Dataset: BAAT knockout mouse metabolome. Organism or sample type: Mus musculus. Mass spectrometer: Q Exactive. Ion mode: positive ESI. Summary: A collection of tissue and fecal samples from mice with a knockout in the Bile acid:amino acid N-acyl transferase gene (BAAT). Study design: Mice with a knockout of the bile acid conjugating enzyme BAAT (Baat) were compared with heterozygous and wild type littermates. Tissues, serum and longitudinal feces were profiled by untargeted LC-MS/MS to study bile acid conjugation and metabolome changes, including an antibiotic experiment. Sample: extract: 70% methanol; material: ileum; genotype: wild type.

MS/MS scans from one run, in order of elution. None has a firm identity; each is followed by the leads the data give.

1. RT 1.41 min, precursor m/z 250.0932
strong (>30%): 136.0617 [C5H6N5+]
medium (5-30%): 72.0807 250.0926 [C10H12N5O3+ precursor]
weak (<5%): 222.0443
Identity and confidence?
Ion formula probably C10H12N5O3+.
Candidates for C10H11N5O3 [M+H]+, with the chance of each: Nc1ncnc2c1ncn2C1OC(CO)C2OC21 (0.11); Nc1ncnc2c1ncn2C1OC(CO)=CC1O (0.11); Nc1ncnc2c1ncn2C1C=C(O)C(CO)O1 (in silico) (0.06); none of these (0.72)

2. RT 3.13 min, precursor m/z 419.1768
strong (>30%): 57.0700 [C4H9+] 70.0650 [C4H8N+] 71.0854 [C5H11+] 86.0962 [C5H12N+] 88.0391 [C3H6NO2+] 127.0500 [C5H7N2O2+] 149.0233 [C8H5O3+] 247.1280 [C10H19N2O5+] 288.0817 [C10H14N3O7+]
medium (5-30%): 56.0496 [C3H6N+] 60.0445 [C2H6NO+] 70.0287 [C3H4NO+] 72.0808 [C4H10N+] 74.0599 [C3H8NO+] 84.0442 [C4H6NO+] 84.0807 [C5H10N+] 85.1010 [C6H13+] 101.0707 [C4H9N2O+] 102.0545 [C4H8NO2+] 110.0710 [C5H8N3+] 120.0803 [C8H10N+] 132.1017 [C6H14NO2+] 141.1018 [C7H13N2O+] 143.1176 [C7H15N2O+] 145.0603 [C5H9N2O3+] 171.1123 [C8H15N2O2+] 173.0555 [C6H9N2O4+] 173.1281 [C8H17N2O2+] 175.1185 [C6H15N4O2+] 191.1021 [C7H15N2O4+] 201.0860 [C8H13N2O4+] 201.1231 [C9H17N2O3+] 218.0867 229.1168 323.7933 355.1622
Best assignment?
Likely formula C16H26N4O9 ([M+H]+, ion C16H27N4O9+). Likely class: Polypeptides.

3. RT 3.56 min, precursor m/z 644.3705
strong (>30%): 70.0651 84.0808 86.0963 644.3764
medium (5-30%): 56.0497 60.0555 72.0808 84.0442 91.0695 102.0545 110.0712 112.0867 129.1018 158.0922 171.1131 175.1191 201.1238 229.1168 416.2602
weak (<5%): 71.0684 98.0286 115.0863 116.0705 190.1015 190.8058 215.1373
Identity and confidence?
Small ions: 171.1131 C8H15N2O2+, 158.0922 C6H12N3O2+, 129.1018 C6H13N2O+, 112.0867 C5H10N3+, 110.0712 C5H8N3+, 102.0545 C4H8NO2+, 86.0963 C5H12N+, 84.0808 C5H10N+, 84.0442 C4H6NO+, 72.0808 C4H10N+, 70.0651 C4H8N+, 56.0497 C3H6N+. Commonly read as 86.0963 (leucine or isoleucine immonium), 84.0808 (lysine or pipecolate immonium), 84.0442 (glutamate or glutamine fragment), though other structures fit. No confident formula. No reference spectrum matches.

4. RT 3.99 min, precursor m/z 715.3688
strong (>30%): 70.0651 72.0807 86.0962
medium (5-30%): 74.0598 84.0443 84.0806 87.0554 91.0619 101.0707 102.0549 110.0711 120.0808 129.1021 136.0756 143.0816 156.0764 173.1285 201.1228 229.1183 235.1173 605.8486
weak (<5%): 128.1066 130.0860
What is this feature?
Small ions: 173.1285 C8H17N2O2+, 156.0764 C6H10N3O2+, 143.0816 C6H11N2O2+, 136.0756 C8H10NO+, 129.1021 C6H13N2O+, 120.0808 C8H10N+, 110.0711 C5H8N3+, 102.0549 C4H8NO2+, 101.0707 C4H9N2O+, 87.0554 C3H7N2O+, 86.0962 C5H12N+, 84.0806 C5H10N+, 84.0443 C4H6NO+, 74.0598 C3H8NO+, 72.0807 C4H10N+, 70.0651 C4H8N+. Commonly read as 136.0756 (tyrosine immonium), 110.0711 (histidine immonium), 86.0962 (leucine or isoleucine immonium), though other structures fit. Ranked ion formulas (unconfirmed): C40H51N4O8+ (97% of fragment height). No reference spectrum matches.

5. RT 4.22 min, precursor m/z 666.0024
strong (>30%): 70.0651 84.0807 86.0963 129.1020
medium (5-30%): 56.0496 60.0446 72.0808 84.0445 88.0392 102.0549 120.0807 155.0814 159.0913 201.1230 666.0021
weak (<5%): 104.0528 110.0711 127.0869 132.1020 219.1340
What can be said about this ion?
Small ions: 159.0913 C10H11N2+, 155.0814 C7H11N2O2+, 129.1020 C6H13N2O+, 120.0807 C8H10N+, 102.0549 C4H8NO2+, 88.0392 C3H6NO2+, 86.0963 C5H12N+, 84.0807 C5H10N+, 84.0445 C4H6NO+, 72.0808 C4H10N+, 70.0651 C4H8N+, 60.0446 C2H6NO+, 56.0496 C3H6N+. Commonly read as 86.0963 (leucine or isoleucine immonium), 84.0807 (lysine or pipecolate immonium), 84.0445 (glutamate or glutamine fragment), though other structures fit. No confident formula. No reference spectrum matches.

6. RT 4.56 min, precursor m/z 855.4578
strong (>30%): 70.0651 [C4H8N+] 84.0806 [C5H10N+] 86.0962 [C5H12N+] 129.1020 [C6H13N2O+] 201.1232 [C9H17N2O3+]
medium (5-30%): 56.0497 [C3H6N+] 69.0698 [C5H9+] 72.0808 [C4H10N+] 74.0599 [C3H8NO+] 84.0441 [C4H6NO+] 87.0552 [C3H7N2O+] 88.0392 [C3H6NO2+] 91.0618 101.0708 [C4H9N2O+] 102.0547 [C4H8NO2+] 115.0860 [C5H11N2O+] 120.0805 [C8H10N+] 130.0500 [C5H8NO3+] 141.1020 [C7H13N2O+] 145.0970 [C6H13N2O2+] 147.0761 [C5H11N2O3+] 147.1124 [C6H15N2O2+] 156.1013 [C8H14NO2+] 185.0559 209.0914 [C10H13N2O3+] 212.1031 [C9H14N3O3+] 226.1170 229.1179 244.1658 [C11H22N3O3+] 260.1591 [C10H19N7Na+] 471.2539
weak (<5%): 87.0998 98.0236 [C4H4NO2+] 155.0816 [C7H11N2O2+] 173.0923 [C7H13N2O3+] 207.1127 [C11H15N2O2+]
What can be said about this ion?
Ion formula probably C40H64N8NaO11+. Another ion of the same compound would help confirm this.

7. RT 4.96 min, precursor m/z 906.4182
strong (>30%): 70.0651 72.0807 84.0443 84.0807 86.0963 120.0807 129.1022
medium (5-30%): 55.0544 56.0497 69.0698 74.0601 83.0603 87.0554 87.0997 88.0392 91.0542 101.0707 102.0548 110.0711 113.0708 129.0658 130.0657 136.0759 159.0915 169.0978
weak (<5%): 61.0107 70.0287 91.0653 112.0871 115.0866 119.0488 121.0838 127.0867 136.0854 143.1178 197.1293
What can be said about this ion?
Small ions: 159.0915 C10H11N2+, 136.0759 C8H10NO+, 129.1022 C6H13N2O+, 129.0658 C5H9N2O2+, 120.0807 C8H10N+, 113.0708 C5H9N2O+, 110.0711 C5H8N3+, 102.0548 C4H8NO2+, 101.0707 C4H9N2O+, 91.0542 C7H7+, 88.0392 C3H6NO2+, 87.0554 C3H7N2O+, 86.0963 C5H12N+, 84.0807 C5H10N+, 84.0443 C4H6NO+, 83.0603 C4H7N2+, 74.0601 C3H8NO+, 72.0807 C4H10N+, 70.0651 C4H8N+, 69.0698 C5H9+, 56.0497 C3H6N+, 55.0544 C4H7+. Commonly read as 136.0759 (tyrosine immonium), 120.0807 (phenylalanine immonium), 110.0711 (histidine immonium), though other structures fit. No confident formula. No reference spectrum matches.

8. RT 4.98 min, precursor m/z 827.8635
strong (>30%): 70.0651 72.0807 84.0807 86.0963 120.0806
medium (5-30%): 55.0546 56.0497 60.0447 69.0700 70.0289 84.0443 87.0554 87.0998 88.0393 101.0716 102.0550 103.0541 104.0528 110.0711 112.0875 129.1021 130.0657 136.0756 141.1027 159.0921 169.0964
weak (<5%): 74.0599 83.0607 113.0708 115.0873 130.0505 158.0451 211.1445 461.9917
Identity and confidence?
Small ions: 136.0756 C8H10NO+, 129.1021 C6H13N2O+, 120.0806 C8H10N+, 110.0711 C5H8N3+, 103.0541 C8H7+, 102.0550 C4H8NO2+, 88.0393 C3H6NO2+, 87.0554 C3H7N2O+, 86.0963 C5H12N+, 84.0807 C5H10N+, 84.0443 C4H6NO+, 72.0807 C4H10N+, 70.0651 C4H8N+, 70.0289 C3H4NO+, 69.0700 C5H9+, 60.0447 C2H6NO+, 56.0497 C3H6N+, 55.0546 C4H7+. Commonly read as 136.0756 (tyrosine immonium), 120.0806 (phenylalanine immonium), 110.0711 (histidine immonium), though other structures fit. No confident formula. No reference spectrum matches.

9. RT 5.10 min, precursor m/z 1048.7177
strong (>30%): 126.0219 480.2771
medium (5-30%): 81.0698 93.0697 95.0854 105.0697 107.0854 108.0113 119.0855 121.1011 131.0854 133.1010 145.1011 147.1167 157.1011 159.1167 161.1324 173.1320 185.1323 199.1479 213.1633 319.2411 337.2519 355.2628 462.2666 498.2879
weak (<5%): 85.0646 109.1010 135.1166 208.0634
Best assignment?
Small ions: 173.1320 C13H17+, 161.1324 C12H17+, 159.1167 C12H15+, 157.1011 C12H13+, 147.1167 C11H15+, 145.1011 C11H13+, 133.1010 C10H13+, 131.0854 C10H11+, 121.1011 C9H13+, 119.0855 C9H11+, 107.0854 C8H11+, 105.0697 C8H9+, 95.0854 C7H11+, 93.0697 C7H9+, 81.0698 C6H9+. No confident formula. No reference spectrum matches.

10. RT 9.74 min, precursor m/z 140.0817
strong (>30%): 98.0712 [C4H8N3+]
medium (5-30%): 56.0496 [C3H6N+] 57.0449 [C2H5N2+] 58.0289 [C2H4NO+] 58.0653 [C3H8N+] 70.0651 [C4H8N+] 71.0604 [C3H7N2+] 81.0446 [C4H5N2+] 82.0479 82.0651 [C5H8N+] 97.0759 [C5H9N2+] 99.0553 [C4H7N2O+] 99.0681 99.0745 99.0916 108.0682 122.0712 [C6H8N3+] 123.0912 140.0818 [C6H10N3O+ precursor]
weak (<5%): 68.0495 [C4H6N+]
What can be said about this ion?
Composition C6H10N3O+; not identified further. This scan alone may not settle the call.
